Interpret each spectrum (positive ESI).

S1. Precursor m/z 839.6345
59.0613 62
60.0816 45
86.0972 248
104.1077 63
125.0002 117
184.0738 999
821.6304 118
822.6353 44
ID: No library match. No confident formula. Neutral losses: H2O to 821.6304. Small ions: 104.1077 C5H14NO+, 86.0972 C5H12N+, 59.0613 C2H7N2+. RT = 888 s

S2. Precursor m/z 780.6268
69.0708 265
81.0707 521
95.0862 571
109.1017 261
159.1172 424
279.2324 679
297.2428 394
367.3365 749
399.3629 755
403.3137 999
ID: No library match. No confident formula. Small ions: 159.1172 C12H15+, 109.1017 C8H13+, 95.0862 C7H11+, 81.0707 C6H9+, 69.0708 C5H9+. RT = 889 s

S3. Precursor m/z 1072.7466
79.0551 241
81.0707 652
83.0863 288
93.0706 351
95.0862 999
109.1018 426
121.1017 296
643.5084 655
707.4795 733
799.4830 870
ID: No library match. No confident formula. Small ions: 121.1017 C9H13+, 109.1018 C8H13+, 95.0862 C7H11+, 93.0706 C7H9+, 83.0863 C6H11+, 81.0707 C6H9+, 79.0551 C6H7+. RT = 889 s

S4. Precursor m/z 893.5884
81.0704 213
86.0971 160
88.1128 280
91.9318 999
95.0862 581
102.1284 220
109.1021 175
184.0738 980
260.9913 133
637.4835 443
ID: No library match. No confident formula. Small ions: 109.1021 C8H13+, 102.1284 C6H16N+, 95.0862 C7H11+, 88.1128 C5H14N+, 86.0971 C5H12N+, 81.0704 C6H9+. RT = 890 s

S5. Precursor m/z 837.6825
59.0613 358 C2H7N2+
81.0707 274 C6H9+
86.0972 947 C5H12N+
95.0862 264 C7H11+
146.9821 704
184.0738 906
367.3368 283
654.6171 830
778.6074 443 C44H86NNaO6P+ (loss of C3H9N)
837.6832 999 precursor
ID: Best ion formula, uncertain: C47H95N2NaO6P+. Likely class: Sphingolipids. (p = 0.88). RT = 890 s

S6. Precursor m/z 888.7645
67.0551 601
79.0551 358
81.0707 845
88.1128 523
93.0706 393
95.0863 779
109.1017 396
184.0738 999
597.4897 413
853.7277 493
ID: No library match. No confident formula. Neutral losses: H2O + NH3 to 853.7277. Small ions: 109.1017 C8H13+, 95.0863 C7H11+, 93.0706 C7H9+, 88.1128 C5H14N+, 81.0707 C6H9+, 79.0551 C6H7+, 67.0551 C5H7+. RT = 890 s

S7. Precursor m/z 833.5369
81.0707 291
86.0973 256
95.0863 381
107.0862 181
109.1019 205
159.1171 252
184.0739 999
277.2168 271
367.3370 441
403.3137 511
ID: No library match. No confident formula. Small ions: 109.1019 C8H13+, 107.0862 C8H11+, 95.0863 C7H11+, 86.0973 C5H12N+, 81.0707 C6H9+. RT = 890 s

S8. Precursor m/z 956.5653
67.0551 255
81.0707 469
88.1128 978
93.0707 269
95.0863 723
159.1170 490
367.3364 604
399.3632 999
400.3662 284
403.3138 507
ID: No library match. No confident formula. Small ions: 95.0863 C7H11+, 93.0707 C7H9+, 88.1128 C5H14N+, 81.0707 C6H9+, 67.0551 C5H7+. RT = 891 s

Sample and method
Species: Homo sapiens
Acquired on: Q-Exactive
Preparation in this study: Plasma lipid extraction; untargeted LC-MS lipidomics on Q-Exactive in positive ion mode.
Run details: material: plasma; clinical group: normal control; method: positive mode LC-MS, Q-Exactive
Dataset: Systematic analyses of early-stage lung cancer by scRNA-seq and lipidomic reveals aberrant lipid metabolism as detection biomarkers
